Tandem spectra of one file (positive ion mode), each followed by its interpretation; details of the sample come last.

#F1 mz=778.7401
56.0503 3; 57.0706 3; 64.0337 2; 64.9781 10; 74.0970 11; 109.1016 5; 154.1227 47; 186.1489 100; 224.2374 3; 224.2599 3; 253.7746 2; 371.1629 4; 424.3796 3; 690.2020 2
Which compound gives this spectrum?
Small ions: 154.1227 C9H16NO+, 74.0970 C4H12N+. No confident formula. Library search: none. Retention 756 s.

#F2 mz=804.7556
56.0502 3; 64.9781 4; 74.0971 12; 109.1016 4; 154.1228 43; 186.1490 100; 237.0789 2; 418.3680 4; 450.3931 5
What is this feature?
Small ions: 154.1228 C9H16NO+, 74.0971 C4H12N+. No confident formula. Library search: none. Retention 761 s.

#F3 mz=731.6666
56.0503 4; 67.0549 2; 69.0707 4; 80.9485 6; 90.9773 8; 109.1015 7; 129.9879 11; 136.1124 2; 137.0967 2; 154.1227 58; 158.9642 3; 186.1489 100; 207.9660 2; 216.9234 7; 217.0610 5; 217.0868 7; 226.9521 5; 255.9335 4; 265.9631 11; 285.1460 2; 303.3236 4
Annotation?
Tentative formulas, best first: C46H87N2O4+, score 0.64. The first would be C46H86N2O4 as [M+H]+. Assuming C46H87N2O4+: peaks explained: 217.0868 C13H13O3+, 186.1489 C10H20NO2+, 154.1227 C9H16NO+, 109.1015 C8H13+, 69.0707 C5H9+, 56.0503 C3H6N+. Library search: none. Retention 771 s.

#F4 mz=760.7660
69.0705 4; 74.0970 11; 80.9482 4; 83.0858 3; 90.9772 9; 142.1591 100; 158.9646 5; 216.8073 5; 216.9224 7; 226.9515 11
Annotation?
Small ions: 142.1591 C9H20N+, 74.0970 C4H12N+. No confident formula. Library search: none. Retention 783 s.

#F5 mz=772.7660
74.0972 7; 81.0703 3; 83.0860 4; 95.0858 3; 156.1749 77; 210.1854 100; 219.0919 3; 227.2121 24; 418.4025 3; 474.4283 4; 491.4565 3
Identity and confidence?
Small ions: 156.1749 C10H22N+, 74.0972 C4H12N+. No confident formula. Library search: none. Retention 804 s.

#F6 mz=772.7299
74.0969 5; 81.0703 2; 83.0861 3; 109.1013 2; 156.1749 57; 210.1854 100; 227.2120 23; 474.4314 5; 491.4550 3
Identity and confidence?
Small ions: 156.1749 C10H22N+, 74.0969 C4H12N+. No confident formula. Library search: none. Retention 805 s.

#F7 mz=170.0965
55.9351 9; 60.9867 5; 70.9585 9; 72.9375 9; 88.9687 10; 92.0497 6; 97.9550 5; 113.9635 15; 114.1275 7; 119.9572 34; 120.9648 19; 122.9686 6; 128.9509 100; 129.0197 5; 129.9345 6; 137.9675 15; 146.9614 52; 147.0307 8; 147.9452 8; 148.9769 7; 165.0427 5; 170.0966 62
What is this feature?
The ion is C12H12N+. Some main peaks are unassigned, so the spectrum may be mixed. Retention 837 s.

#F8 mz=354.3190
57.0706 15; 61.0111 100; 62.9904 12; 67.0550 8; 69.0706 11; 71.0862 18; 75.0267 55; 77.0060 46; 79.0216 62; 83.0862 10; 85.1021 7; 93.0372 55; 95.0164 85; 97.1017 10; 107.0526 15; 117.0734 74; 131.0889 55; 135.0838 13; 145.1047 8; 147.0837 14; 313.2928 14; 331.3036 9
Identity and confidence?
Small ions: 97.1017 C7H13+, 83.0862 C6H11+, 71.0862 C5H11+. No confident formula. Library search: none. Retention 864 s.

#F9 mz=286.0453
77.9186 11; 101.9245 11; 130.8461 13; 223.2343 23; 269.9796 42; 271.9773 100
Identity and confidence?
Reads as inorganic or metal-containing ion. Confidence 0.65. Retention 919 s.

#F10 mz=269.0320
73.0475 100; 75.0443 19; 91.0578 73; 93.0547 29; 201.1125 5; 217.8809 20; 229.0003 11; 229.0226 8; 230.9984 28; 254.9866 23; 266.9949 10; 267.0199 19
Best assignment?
Small ions: 93.0547 C3H9O3+, 75.0443 C3H7O2+. No confident formula. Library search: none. Retention 921 s.

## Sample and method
Instrument: Q Exactive HF
Preparation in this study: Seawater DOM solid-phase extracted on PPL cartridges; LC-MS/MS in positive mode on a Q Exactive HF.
Sample: run type: pooled QC; method: LC-MS/MS positive mode, Q Exactive HF
Dataset: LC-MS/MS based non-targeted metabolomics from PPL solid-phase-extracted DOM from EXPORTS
